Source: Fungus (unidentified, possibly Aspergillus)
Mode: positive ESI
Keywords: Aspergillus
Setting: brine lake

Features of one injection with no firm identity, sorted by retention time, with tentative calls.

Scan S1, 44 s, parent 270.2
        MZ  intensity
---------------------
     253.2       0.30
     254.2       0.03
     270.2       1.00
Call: Tentative composition C12H24N5O2+. This scan alone may not settle the call.

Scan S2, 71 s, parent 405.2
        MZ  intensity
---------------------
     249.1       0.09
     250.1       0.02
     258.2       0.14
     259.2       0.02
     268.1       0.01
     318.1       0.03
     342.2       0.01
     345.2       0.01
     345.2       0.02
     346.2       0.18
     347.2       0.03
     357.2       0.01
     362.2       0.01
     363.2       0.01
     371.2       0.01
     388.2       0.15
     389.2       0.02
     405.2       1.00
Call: Tentative composition C19H29N6O4+.
Structure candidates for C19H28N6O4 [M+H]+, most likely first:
CC1OC(C(N)CCCNC(=N)N)=NC1C(=O)NC(Cc1ccccc1)C(=O)O (11%)
not listed (89%)

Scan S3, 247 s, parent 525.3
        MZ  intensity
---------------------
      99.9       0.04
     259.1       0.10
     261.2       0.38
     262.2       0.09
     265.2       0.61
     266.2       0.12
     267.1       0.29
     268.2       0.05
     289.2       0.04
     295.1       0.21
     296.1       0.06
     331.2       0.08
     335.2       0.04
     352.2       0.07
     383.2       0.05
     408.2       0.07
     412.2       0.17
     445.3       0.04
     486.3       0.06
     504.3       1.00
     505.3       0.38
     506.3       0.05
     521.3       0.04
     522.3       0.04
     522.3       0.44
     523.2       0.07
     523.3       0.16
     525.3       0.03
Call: Tentative composition C29H41N4O5+. This scan alone may not settle the call.

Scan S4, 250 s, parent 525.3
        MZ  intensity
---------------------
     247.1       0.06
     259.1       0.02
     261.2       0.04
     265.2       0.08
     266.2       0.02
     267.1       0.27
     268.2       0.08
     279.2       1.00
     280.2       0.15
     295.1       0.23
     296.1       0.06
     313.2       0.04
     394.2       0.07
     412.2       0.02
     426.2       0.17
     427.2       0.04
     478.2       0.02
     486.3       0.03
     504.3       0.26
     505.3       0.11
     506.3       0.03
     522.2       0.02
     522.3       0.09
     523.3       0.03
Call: Fragment formulas: 279.2 C15H23N2O3+, 267.1 C17H19N2O+. Ion C29H41N4O5+, likely [M+H]+ of C29H40N4O5; structure open.

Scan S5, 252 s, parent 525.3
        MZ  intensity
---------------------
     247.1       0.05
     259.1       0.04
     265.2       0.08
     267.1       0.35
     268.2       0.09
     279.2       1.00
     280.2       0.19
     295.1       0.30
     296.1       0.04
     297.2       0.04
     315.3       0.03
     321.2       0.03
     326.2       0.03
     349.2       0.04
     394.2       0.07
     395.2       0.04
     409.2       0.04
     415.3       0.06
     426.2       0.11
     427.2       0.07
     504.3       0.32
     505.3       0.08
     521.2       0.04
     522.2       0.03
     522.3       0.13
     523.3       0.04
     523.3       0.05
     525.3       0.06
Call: Fragment formulas: 427.2 C28H31N2O2+, 426.2 C24H32N3O4+, 394.2 C23H28N3O3+, 295.1 C18H19N2O2+, 279.2 C15H23N2O3+, 267.1 C17H19N2O+. Ion C29H41N4O5+, likely [M+H]+ of C29H40N4O5; structure open.
